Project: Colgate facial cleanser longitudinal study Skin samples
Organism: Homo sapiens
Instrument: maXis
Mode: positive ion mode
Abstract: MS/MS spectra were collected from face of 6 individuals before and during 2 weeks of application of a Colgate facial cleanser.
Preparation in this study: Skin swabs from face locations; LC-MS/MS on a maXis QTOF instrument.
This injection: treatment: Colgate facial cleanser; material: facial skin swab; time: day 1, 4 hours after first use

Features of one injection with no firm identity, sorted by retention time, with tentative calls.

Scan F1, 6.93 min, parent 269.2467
(95.083, 5)
(97.098, 5)
(109.100, 6) <C8H13+>
(111.115, 14)
(123.119, 5)
(137.131, 7) <C10H17+>
(157.119, 4)
(163.146, 4)
(193.196, 12) <C14H25+ (C3H8O2 lost)>
(205.197, 6)
(211.203, 21)
(219.209, 5) <C16H27+ (CH6O2 lost)>
(229.215, 100) <C14H29O2+ (C3H4 lost)>
(230.218, 7)
(237.220, 11) <C16H29O+ (CH4O lost)>
(247.224, 17)
(269.246, 19) <C17H33O2+ (precursor)>
Call: The ion is C17H33O2+. This scan alone may not settle the call. Confidence 0.97.

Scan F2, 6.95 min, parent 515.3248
(89.059, 4) <C4H9O2+>
(133.085, 8) <C6H13O3+>
(141.165, 5)
(151.098, 6)
(177.113, 4) <C8H17O4+>
(239.150, 19) <C10H23O6+>
(242.254, 5)
(289.173, 4)
(330.310, 4)
(435.366, 100) <C24H51O6+ (SO3 lost)>
(436.371, 20)
(437.370, 9)
(513.353, 25)
Call: [M+H]+ of C24H50O9S; a weak lead is CCCCCCCCCCCCCCOCCOCCOCCOCCOCCOS(=O)(=O)O or something close to it. Class: Organic sulfuric acids and derivatives. Confidence 0.58.
Possible structures for C24H50O9S [M+H]+ (probability): 0.58 CCCCCCCCCCCCCCOCCOCCOCCOCCOCCOS(=O)(=O)O; 0.42 other

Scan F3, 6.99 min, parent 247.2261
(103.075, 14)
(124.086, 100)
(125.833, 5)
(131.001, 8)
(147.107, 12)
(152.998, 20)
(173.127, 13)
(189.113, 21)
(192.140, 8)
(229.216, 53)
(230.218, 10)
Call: Tentative composition C14H31O3+. This scan alone may not settle the call. Some main peaks are unassigned, so the spectrum may be mixed.

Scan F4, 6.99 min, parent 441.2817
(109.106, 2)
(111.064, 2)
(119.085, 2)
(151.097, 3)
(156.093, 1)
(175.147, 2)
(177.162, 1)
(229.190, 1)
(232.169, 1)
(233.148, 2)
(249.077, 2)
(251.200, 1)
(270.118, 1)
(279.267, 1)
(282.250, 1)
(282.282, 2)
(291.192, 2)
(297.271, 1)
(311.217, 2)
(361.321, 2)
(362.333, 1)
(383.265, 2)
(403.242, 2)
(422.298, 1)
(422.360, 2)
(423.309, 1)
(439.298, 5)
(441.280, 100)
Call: Unassigned.

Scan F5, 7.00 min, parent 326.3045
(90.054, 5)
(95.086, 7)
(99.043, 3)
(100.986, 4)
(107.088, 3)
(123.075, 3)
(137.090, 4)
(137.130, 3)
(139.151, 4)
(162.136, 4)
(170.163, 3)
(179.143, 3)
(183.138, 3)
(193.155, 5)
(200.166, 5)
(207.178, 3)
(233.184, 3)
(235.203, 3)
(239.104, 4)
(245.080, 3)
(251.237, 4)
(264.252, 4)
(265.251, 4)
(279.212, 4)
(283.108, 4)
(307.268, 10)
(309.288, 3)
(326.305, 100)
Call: The ion is C20H40NO2+.

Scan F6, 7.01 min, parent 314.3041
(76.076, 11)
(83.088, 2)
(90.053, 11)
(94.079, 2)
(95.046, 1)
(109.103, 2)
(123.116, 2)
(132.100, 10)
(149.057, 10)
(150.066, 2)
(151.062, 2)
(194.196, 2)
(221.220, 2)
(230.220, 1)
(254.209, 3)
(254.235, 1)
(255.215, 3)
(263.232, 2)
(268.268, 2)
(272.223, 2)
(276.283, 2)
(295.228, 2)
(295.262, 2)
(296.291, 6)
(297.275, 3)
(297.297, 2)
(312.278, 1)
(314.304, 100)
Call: Tentative composition C19H40NO2+.

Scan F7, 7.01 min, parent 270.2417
(95.085, 5) <C7H11+>
(211.205, 50) <C14H27O+ (C2H5NO lost)>
(212.209, 5)
(229.215, 100) <C14H29O2+ (C2H3N lost)>
(230.220, 18)
(247.226, 19)
Call: Tentative composition C16H32NO2+. Confidence 0.84.

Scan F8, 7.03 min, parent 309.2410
(95.085, 7) <C7H11+>
(109.101, 5) <C8H13+>
(111.115, 6)
(121.100, 7) <C9H13+>
(135.119, 5)
(141.128, 4) <C9H17O+>
(143.111, 4)
(151.110, 10)
(161.133, 9) <C12H17+>
(163.112, 5) <C11H15O+>
(171.124, 5)
(174.146, 4)
(177.124, 7)
(179.140, 9)
(203.129, 14)
(205.143, 4)
(213.181, 4)
(229.208, 5)
(235.173, 4)
(241.198, 9)
(249.220, 10) <C17H29O+ (C2H4O2 lost)>
(259.207, 13) <C18H27O+ (CH6O2 lost)>
(277.216, 100) <C18H29O2+ (CH4O lost)>
(278.216, 23)
(291.234, 5)
(307.189, 4)
(309.241, 46) <C19H33O3+ (precursor)>
Call: Tentative composition C19H33O3+. This scan alone may not settle the call. Confidence 0.85.

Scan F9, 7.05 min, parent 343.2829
(95.087, 18)
(107.085, 6) <C8H11+>
(109.098, 7)
(111.116, 6) <C8H15+>
(112.120, 7)
(115.105, 6)
(118.083, 10)
(121.101, 30) <C9H13+>
(123.116, 8) <C9H15+>
(135.114, 17)
(153.125, 6)
(163.075, 32)
(163.146, 13)
(164.071, 6)
(171.181, 6)
(177.165, 10)
(178.166, 6)
(195.057, 7)
(199.169, 16) <C12H23O2+>
(233.226, 54) <C17H29+>
(240.230, 13)
(251.235, 100) <C17H31O+ (C3H8O3 lost)>
(252.240, 33)
(269.247, 28) <C17H33O2+ (C3H6O2 lost)>
(303.226, 6)
(325.274, 63) <C20H37O3+ (H2O lost)>
(326.276, 18)
(343.282, 27) <C20H39O4+ (precursor)>
Call: Ion C20H39O4+, likely [M+H]+ of C20H38O4; structure open. Class: Glycerolipids. Confidence 0.94.

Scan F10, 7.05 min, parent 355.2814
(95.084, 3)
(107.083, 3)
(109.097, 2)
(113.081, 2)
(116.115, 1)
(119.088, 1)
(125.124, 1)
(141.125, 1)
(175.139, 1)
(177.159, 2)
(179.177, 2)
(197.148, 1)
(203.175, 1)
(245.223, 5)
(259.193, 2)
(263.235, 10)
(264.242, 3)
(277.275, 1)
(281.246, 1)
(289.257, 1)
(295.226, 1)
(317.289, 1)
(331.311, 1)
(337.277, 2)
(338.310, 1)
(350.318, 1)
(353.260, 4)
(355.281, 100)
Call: Tentatively the lipid MG 18:2 (C21H38O4, [M+H]+).

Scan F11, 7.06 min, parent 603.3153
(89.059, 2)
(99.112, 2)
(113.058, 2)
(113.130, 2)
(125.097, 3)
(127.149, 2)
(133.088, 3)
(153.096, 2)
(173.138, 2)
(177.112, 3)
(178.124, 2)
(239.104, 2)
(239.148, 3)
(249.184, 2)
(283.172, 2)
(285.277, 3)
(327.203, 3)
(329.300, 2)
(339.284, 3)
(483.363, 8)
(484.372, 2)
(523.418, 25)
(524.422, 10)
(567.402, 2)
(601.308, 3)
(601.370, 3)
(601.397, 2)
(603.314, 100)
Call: Small ions: 127.149 C9H19+, 125.097 C8H13O+, 89.059 C4H9O2+.

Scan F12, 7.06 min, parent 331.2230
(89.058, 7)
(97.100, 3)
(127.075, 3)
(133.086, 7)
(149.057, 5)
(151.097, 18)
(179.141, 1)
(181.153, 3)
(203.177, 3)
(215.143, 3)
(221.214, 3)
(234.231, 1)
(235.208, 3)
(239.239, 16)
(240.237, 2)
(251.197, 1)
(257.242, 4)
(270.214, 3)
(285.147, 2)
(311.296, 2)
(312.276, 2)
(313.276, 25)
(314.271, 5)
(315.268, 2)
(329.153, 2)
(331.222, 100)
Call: Small ions: 97.100 C7H13+, 89.058 C4H9O2+.

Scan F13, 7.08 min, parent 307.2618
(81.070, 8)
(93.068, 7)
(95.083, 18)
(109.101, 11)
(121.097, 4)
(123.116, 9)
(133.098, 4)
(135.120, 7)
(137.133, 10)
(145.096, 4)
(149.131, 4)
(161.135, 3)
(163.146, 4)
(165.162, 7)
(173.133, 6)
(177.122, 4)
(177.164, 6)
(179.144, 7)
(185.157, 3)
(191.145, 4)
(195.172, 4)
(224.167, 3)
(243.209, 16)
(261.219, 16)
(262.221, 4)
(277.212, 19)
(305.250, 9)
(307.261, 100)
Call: The ion is C20H35O2+. This scan alone may not settle the call.

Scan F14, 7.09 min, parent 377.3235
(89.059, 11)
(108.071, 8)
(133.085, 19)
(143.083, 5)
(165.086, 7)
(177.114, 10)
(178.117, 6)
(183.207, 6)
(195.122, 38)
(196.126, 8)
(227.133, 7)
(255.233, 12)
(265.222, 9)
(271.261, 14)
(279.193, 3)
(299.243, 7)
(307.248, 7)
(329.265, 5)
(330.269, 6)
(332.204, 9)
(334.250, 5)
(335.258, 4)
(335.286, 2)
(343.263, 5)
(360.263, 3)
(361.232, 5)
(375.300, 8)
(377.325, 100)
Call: Ion C21H45O5+, likely [M+H]+ of C21H44O5; structure open.

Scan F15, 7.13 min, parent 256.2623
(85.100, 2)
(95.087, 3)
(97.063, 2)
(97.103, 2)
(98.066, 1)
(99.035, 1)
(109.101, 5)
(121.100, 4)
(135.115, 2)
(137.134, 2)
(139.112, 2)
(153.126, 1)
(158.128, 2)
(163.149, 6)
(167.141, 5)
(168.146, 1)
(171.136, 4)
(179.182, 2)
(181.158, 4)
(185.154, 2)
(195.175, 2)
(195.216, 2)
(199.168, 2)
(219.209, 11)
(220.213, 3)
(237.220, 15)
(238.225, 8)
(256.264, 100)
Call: Tentative composition C16H34NO+. This scan alone may not settle the call.

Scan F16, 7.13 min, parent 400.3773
(107.069, 10) <C4H11O3+>
(149.020, 6)
(224.071, 4)
(240.101, 7)
(266.082, 4)
(267.084, 4)
(268.098, 4)
(311.293, 77) <C20H39O2+ (C4H11NO lost)>
(312.298, 22)
(398.230, 51)
(400.377, 100) <C24H50NO3+ (precursor)>
Call: Tentative composition C24H50NO3+. Confidence 0.84.

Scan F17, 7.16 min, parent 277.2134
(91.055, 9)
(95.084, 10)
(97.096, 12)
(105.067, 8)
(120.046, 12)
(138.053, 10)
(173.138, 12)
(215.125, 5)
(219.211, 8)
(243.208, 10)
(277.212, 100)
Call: The ion is C16H30NaO2+. Another ion of the same compound would help confirm this.

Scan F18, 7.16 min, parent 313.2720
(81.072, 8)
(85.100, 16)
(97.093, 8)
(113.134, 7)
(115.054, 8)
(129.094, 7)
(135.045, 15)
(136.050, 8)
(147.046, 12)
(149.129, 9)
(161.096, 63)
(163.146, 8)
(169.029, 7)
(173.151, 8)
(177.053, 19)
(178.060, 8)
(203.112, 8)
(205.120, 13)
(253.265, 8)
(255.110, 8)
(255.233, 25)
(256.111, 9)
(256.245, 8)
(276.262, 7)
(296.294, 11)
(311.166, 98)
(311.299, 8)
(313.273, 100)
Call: Tentative composition C19H37O3+. This scan alone may not settle the call.

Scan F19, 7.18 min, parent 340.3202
(76.076, 18) <C3H10NO+>
(86.061, 3) <C4H8NO+>
(97.100, 2) <C7H13+>
(121.102, 2) <C9H13+>
(139.106, 2)
(151.075, 3)
(163.078, 1)
(207.138, 3)
(225.182, 2)
(226.216, 3) <C14H28NO+>
(227.124, 2)
(237.144, 2)
(247.238, 2)
(263.234, 3) <C18H31O+ (C3H11NO lost)>
(265.251, 2) <C18H33O+ (C3H9NO lost)>
(274.084, 2)
(280.218, 2)
(295.234, 2)
(308.269, 2)
(322.311, 11) <C21H40NO+ (H2O lost)>
(323.310, 3)
(324.311, 2)
(338.109, 5)
(338.158, 2)
(338.215, 2)
(338.290, 2)
(338.343, 5)
(340.318, 100) <C21H42NO2+ (precursor)>
Call: Ion C21H42NO2+, likely [M+H]+ of C21H41NO2; structure open. Class: Fatty Acyls. Confidence 0.83.
Possible structures for C21H41NO2 [M+H]+ (probability): 0.20 N-(3-hydroxypropyl)octadec-9-enamide, CCCCCCCCC=CCCCCCCCC(=O)NCCCO; 0.05 N-(3-hydroxypropyl)octadec-11-enamide, CCCCCCC=CCCCCCCCCCC(=O)NCCCO; 0.05 N-(3-hydroxypropyl)octadec-8-enamide, CCCCCCCCCC=CCCCCCCC(=O)NCCCO; 0.70 other
